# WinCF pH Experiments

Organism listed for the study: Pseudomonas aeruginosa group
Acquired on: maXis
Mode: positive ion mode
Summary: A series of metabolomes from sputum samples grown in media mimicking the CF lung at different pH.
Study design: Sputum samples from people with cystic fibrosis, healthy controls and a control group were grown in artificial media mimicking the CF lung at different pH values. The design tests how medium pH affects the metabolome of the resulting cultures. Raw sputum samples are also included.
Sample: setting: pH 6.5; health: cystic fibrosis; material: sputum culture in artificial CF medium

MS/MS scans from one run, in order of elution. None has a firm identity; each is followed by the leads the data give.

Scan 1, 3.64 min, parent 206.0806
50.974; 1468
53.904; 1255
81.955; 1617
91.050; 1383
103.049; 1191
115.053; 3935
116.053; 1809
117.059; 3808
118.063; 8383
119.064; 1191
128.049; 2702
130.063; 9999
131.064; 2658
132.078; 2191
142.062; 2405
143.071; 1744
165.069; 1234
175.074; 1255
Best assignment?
By mass alone: 128.049 C9H6N+.

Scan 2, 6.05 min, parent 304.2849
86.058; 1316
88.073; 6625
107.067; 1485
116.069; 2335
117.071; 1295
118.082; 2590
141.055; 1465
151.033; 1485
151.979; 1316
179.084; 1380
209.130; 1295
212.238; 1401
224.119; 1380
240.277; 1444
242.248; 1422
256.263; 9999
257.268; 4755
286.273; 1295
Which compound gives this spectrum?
Tentative composition C17H38NO3+. Much of the strong signal is not assigned to this ion.

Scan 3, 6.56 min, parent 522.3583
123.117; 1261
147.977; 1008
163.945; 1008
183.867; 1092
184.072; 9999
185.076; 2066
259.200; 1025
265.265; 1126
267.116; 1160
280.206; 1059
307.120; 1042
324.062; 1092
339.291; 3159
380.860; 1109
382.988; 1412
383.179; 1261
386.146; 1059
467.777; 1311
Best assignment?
The ion is C26H53NO7P+. A better scan would help confirm this.

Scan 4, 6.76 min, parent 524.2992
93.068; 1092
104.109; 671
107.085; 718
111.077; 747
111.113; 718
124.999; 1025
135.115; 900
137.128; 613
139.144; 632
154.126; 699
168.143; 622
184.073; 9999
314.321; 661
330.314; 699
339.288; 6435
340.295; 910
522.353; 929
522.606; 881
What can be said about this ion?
A weak lead: LPS 18:1, C24H46NO9P, [M+H]+.
Peak formulas, by exact mass: 107.085 C8H11+; 124.999 C2H6O4P+; 330.314 C23H40N+ loss of CH7O9P; 339.288 C21H39O3+ loss of C3H8NO6P

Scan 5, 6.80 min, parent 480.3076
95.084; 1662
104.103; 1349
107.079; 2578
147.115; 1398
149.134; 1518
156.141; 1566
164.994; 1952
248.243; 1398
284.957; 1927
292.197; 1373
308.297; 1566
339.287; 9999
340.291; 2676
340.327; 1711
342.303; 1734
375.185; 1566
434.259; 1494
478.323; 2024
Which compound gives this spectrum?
Tentative composition C23H47NO7P+.

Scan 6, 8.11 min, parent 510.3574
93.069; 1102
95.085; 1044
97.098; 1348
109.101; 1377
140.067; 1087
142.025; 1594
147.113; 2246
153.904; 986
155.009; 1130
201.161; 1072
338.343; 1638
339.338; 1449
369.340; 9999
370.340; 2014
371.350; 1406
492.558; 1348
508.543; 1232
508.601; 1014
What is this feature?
Tentative composition C25H53NO7P+. A better scan would help confirm this.

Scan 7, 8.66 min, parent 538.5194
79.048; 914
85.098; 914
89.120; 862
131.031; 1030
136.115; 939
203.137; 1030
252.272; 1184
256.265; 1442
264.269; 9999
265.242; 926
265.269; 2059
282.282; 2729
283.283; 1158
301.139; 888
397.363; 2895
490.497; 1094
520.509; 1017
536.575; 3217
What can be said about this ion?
A weak lead: Cer 34:1;O2, C34H67NO3, [M+H]+.

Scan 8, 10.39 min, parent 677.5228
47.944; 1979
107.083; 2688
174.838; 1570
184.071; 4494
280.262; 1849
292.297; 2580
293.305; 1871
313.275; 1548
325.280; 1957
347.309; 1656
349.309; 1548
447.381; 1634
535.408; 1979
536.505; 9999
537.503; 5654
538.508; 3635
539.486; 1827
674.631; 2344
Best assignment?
Tentative composition C36H74N2O7P+. A better scan would help confirm this.

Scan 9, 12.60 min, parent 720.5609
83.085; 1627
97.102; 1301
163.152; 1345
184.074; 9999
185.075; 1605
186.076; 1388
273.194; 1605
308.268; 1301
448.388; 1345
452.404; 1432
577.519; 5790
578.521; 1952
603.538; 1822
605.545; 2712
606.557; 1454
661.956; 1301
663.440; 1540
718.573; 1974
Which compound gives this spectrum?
By mass alone: 97.102 C7H13+, 83.085 C6H11+.

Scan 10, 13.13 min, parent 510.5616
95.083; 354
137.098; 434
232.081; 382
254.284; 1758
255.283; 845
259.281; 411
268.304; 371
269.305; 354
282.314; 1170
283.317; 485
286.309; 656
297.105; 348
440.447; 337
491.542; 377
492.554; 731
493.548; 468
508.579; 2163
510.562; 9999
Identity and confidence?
Tentative composition C34H72NO+.
